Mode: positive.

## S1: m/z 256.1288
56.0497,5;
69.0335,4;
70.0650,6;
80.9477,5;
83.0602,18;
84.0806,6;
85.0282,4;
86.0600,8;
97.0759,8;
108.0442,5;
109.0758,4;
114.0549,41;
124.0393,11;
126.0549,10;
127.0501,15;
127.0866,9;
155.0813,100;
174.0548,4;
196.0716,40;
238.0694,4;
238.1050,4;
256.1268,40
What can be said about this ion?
Best ion formula, uncertain: C11H18N3O4+. This ion alone may not settle the call. Eluted at 64 s.

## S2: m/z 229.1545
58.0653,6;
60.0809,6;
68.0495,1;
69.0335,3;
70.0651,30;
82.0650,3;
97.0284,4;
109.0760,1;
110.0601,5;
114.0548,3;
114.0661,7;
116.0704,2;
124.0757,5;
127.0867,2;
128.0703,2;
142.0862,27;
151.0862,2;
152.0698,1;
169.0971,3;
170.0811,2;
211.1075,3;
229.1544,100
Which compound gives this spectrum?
Tentatively Tmap, CC(C(=O)N1CCCC1C(=O)[O-])[N+](C)(C)C (C11H21N2O3, [M]+). Class: Carboxylic acids and derivatives. Eluted at 66 s.
Candidates for C11H20N2O3 [M]+, with the chance of each: Tmap, CC(C(=O)N1CCCC1C(=O)[O-])[N+](C)(C)C: 66%; other: 34%

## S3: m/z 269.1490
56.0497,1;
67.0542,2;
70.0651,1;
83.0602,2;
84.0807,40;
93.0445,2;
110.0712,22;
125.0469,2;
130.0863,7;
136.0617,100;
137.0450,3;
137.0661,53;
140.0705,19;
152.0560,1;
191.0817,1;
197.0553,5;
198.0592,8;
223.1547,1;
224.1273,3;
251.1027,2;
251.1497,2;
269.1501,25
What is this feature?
Best ion formula, uncertain: C13H21N2O4+. May be an in-source fragment. Eluted at 66 s.

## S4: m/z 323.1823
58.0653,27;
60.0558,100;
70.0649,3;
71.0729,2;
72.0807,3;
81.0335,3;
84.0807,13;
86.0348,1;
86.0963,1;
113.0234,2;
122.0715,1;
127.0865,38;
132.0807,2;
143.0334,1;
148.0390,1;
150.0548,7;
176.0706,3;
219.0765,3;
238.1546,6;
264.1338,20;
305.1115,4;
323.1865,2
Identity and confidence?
Best ion formula, uncertain: C14H23N6O3+. Eluted at 68 s.

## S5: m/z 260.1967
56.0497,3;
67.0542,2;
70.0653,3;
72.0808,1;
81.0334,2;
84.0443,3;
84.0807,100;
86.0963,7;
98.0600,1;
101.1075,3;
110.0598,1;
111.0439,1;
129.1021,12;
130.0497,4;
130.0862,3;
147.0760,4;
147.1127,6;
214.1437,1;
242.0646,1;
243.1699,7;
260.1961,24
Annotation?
[M+H]+ of C12H25N3O3; a weak lead is H-Lys-Leu-OH, CC(C)CC(NC(=O)C(N)CCCCN)C(=O)O or something close to it. Eluted at 68 s.
Candidates for C12H25N3O3 [M+H]+, with the chance of each: H-Lys-Leu-OH, CC(C)CC(NC(=O)C(N)CCCCN)C(=O)O: 57%; Lysyl-Isoleucine, CCC(C)C(NC(=O)C(N)CCCCN)C(=O)O: 4%; other: 39%

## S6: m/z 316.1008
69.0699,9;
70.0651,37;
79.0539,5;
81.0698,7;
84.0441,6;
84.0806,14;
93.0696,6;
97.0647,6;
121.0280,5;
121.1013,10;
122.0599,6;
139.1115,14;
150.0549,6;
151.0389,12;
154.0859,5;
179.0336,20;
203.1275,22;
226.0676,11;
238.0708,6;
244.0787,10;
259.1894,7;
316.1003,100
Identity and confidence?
Tentatively N-Acetylmuramic Acid, CC(=O)NC1C(O)OC(CO)C(O)C1OC(C)C(=O)O (C11H19NO8, [M+Na]+). Eluted at 69 s.
Candidates for C11H19NO8 [M+Na]+, with the chance of each: N-Acetylmuramic Acid, CC(=O)NC1C(O)OC(CO)C(O)C1OC(C)C(=O)O: 63%; other: 37%

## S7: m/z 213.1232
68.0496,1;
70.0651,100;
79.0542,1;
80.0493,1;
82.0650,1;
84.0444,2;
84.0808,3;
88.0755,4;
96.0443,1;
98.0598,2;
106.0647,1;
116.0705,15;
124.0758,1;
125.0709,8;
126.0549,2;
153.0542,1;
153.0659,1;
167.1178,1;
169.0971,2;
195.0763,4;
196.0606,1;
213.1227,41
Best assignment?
[M+H]+ of C10H16N2O3; probably Pro-Pro, O=C(O)C1CCCN1C(=O)C1CCCN1 or a near isomer. Eluted at 70 s.
Candidates for C10H16N2O3 [M+H]+, with the chance of each: Pro-Pro, O=C(O)C1CCCN1C(=O)C1CCCN1: 71%; other: 29%

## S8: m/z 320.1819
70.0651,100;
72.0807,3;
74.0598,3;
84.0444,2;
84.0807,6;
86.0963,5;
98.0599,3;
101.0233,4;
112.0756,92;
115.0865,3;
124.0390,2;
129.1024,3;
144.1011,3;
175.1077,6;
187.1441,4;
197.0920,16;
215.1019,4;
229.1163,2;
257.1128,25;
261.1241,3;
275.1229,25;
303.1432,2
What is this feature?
Fragments with one fitting formula: 112.0756 C6H10NO+, 84.0807 C5H10N+, 70.0651 C4H8N+. Often a marker: 70.0651 (proline immonium); isomers are possible. Eluted at 73 s.

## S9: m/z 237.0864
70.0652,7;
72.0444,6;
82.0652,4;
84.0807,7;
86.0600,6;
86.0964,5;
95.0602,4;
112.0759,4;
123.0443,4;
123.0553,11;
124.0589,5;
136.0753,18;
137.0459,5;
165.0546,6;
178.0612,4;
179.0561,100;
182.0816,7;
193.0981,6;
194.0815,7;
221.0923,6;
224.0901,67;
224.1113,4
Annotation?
Composition C11H13N2O4+; not identified further. A better scan would help confirm this. Eluted at 73 s.

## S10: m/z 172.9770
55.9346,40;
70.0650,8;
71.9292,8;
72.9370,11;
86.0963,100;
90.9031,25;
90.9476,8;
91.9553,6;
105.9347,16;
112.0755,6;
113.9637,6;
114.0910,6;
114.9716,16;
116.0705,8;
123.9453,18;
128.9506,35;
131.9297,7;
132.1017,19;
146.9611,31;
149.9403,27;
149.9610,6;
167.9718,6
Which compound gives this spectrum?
Likely inorganic or metal-containing ion. Eluted at 73 s.

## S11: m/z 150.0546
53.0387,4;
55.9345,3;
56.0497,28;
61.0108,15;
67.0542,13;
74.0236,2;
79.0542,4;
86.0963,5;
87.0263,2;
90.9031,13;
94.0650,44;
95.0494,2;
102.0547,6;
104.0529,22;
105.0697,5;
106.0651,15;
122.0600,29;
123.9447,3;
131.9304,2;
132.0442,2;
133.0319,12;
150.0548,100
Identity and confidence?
Neutral losses: CO to 122.0600, CO2 to 106.0651. [M+H-H2O]+ of C8H9NO3, probably Pyridoxal, Cc1ncc(CO)c(C=O)c1O. Eluted at 74 s.

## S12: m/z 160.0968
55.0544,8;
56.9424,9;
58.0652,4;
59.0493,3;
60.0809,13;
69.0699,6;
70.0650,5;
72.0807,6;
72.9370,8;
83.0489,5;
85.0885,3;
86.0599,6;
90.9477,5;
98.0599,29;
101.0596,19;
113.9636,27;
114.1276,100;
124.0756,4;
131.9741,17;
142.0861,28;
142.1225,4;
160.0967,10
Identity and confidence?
Neutral losses: H2O to 142.0861. Likely formula C7H13NO3 ([M+H]+, ion C7H14NO3+). Eluted at 76 s.

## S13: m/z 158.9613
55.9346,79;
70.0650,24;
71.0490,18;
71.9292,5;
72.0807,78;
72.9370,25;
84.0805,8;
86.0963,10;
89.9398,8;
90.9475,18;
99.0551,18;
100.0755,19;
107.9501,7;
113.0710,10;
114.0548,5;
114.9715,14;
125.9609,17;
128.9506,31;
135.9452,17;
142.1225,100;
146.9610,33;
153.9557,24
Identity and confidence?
Reads as iron adduct ion (FeC3H5NO3+). Eluted at 76 s.

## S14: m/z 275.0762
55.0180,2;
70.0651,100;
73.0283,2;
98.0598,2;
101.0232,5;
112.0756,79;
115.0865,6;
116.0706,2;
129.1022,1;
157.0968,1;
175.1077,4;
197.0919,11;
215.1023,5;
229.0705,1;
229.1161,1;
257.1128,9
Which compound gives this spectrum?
Fragments with one fitting formula: 112.0756 C6H10NO+, 70.0651 C4H8N+. Often a marker: 70.0651 (proline immonium); isomers are possible. Ranked ion formulas (unconfirmed): C12H11N4O4+ (score 0.09, explains 66%). Eluted at 77 s.

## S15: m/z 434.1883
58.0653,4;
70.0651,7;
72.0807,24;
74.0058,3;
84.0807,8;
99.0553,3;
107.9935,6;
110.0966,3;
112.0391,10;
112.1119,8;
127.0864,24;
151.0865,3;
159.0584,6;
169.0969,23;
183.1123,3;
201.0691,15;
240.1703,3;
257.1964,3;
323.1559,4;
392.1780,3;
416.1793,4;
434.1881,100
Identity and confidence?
Neutral losses: H2O to 416.1793, C2H2O to 392.1780. Likely formula C17H31N5O4S2 ([M+H]+, ion C17H32N5O4S2+). Class: Carboxylic acids and derivatives. Eluted at 78 s.

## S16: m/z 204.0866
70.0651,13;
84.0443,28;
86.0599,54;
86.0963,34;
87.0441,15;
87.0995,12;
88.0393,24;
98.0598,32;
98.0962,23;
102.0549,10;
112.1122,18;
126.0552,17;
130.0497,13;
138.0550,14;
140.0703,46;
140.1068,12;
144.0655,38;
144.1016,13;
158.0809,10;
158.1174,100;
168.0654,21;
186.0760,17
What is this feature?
Neutral losses: H2O to 186.0760, 2 H2O to 168.0654, C2H4O2 to 144.0655, CH2O2 + H2O to 140.0703. Likely formula C8H13NO5 ([M+H]+, ion C8H14NO5+). Eluted at 79 s.
Candidates for C8H13NO5 [M+H]+, with the chance of each: 2-(propanoylamino)pentanedioic acid, CCC(=O)NC(CCC(=O)O)C(=O)O: 24%; other: 76%

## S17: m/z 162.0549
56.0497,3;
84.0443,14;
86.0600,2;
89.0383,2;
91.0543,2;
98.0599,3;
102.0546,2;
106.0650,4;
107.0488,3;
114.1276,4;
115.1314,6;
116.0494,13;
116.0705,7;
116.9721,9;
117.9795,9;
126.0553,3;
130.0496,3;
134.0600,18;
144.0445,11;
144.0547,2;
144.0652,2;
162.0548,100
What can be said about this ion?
Neutral losses: H2O to 144.0445, CO to 134.0600, CH2O2 to 116.0494. Composition C9H8NO2+; not identified further. A better scan would help confirm this. Eluted at 80 s.

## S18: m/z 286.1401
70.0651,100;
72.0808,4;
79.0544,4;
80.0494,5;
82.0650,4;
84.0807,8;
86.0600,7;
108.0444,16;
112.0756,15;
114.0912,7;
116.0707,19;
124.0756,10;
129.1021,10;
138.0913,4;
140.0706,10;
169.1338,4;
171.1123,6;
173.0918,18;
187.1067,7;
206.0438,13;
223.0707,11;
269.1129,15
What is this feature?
Neutral losses: NH3 to 269.1129. Best ion formula, uncertain: C12H20N3O5+. Eluted at 81 s.

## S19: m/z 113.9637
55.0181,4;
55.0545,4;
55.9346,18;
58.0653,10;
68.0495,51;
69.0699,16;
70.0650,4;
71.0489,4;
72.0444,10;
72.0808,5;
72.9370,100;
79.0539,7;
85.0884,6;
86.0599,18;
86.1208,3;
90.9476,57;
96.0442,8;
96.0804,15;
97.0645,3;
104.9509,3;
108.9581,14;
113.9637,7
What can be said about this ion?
Reads as iron adduct ion (FeC2H4NO+). Eluted at 83 s.

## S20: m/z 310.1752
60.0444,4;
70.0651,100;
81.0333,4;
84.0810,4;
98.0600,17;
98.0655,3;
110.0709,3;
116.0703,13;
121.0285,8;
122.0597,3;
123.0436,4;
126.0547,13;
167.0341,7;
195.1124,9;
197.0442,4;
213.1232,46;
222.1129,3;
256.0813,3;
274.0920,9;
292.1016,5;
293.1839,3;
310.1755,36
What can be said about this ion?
[M+H]+ of C15H23N3O4; probably Pro-Pro-Pro, O=C(O)C1CCCN1C(=O)C1CCCN1C(=O)C1CCCN1 or a near isomer. Class: Polypeptides. Eluted at 84 s.
Candidates for C15H23N3O4 [M+H]+, with the chance of each: Pro-Pro-Pro, O=C(O)C1CCCN1C(=O)C1CCCN1C(=O)C1CCCN1: 76%; other: 24%

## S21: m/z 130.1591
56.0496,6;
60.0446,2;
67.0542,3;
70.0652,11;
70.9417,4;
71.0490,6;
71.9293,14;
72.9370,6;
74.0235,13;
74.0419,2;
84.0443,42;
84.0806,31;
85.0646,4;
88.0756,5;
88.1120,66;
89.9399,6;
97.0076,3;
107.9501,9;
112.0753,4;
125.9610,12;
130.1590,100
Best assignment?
Neutral losses: C3H6 to 88.1120. Best ion formula, uncertain: C8H20N+. Eluted at 86 s.

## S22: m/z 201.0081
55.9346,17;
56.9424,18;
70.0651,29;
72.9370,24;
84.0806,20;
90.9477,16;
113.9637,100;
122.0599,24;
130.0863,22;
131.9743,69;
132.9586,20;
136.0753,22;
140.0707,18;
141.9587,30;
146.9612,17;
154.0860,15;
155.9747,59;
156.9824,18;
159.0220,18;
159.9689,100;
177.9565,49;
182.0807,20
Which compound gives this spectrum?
Likely inorganic or metal-containing ion. Eluted at 89 s.

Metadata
Source: Mus musculus
Acquired on: Q Exactive
Genotype: heterozygous Baat knockout
Extract: 70% methanol
Material: feces
Study: BAAT knockout mouse metabolome
